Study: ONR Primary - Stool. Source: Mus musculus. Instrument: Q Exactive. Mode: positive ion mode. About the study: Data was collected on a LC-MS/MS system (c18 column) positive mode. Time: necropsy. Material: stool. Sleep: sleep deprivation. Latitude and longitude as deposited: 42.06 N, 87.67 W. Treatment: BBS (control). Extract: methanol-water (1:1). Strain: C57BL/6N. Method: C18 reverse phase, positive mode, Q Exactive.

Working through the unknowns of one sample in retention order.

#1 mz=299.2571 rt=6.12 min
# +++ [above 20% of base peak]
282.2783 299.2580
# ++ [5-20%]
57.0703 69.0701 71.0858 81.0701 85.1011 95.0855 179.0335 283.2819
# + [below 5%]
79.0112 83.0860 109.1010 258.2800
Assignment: Composition C18H35O3+; not identified further. A better scan would help confirm this. Some main peaks are unassigned, so the spectrum may be mixed.

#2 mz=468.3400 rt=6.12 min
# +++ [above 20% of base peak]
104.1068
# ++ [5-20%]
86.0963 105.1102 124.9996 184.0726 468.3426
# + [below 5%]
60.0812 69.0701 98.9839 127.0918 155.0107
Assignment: Fragments with one fitting formula: 104.1068 C5H14NO+, 86.0963 C5H12N+.

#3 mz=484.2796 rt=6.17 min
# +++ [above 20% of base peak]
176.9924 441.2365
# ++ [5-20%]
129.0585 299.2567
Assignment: Fragments: 441.2365 C21H39NaO6P+, 299.2567 C18H35O3+, 176.9924 C3H7NaO5P+. Tentatively the lipid LPE O-18:3 (C23H44NO6P, [M+Na]+). Estimated probability 0.53.

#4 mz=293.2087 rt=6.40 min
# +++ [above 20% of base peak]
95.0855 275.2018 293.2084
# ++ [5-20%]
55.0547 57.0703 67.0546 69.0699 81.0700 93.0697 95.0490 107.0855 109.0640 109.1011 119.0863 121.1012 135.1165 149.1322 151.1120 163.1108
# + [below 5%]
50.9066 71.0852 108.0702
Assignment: Fragments with one fitting formula: 109.1011 C8H13+, 95.0855 C7H11+, 93.0697 C7H9+, 81.0700 C6H9+, 69.0699 C5H9+, 67.0546 C5H7+, 57.0703 C4H9+, 55.0547 C4H7+.

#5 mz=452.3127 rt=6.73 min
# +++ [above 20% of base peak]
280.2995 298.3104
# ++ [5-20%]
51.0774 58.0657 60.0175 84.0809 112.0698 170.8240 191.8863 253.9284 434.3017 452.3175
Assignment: Losses from the precursor: H2O to 434.3017. Fragments: 434.3017 C22H45NO5P+, 298.3104 C19H40NO+, 280.2995 C19H38N+. Tentatively the lipid LPE O-17:1 (C22H46NO6P, [M+H]+). Estimated probability 0.62.

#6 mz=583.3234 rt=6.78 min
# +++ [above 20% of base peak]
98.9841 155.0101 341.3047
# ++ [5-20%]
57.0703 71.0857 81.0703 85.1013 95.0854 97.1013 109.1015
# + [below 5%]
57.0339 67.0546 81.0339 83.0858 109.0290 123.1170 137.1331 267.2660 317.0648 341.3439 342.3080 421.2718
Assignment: Fragment formulas: 341.3047 C21H41O3+, 155.0101 C3H8O5P+, 98.9841 H4O4P+. Likely the lipid LPI 18:0 (C27H53O12P, [M+H-H2O]+). Estimated probability 0.81.

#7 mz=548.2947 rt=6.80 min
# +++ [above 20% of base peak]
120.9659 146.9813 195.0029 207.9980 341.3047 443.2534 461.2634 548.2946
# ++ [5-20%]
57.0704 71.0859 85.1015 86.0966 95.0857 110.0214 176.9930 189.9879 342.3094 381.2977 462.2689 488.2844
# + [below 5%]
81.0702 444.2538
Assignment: Peaks explained: 461.2634 C21H43NaO7P+, 341.3047 C21H41O3+. Tentatively the lipid LPS 18:0 (C24H48NO9P, [M+Na]+). Estimated probability 0.67.

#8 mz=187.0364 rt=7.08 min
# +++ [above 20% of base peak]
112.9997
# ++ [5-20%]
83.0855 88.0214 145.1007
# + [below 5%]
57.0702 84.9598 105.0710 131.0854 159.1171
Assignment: Formula candidates: C4H12O6P+ (score 0.70, explains 42%). If right, neutral C4H11O6P, [M+H]+.
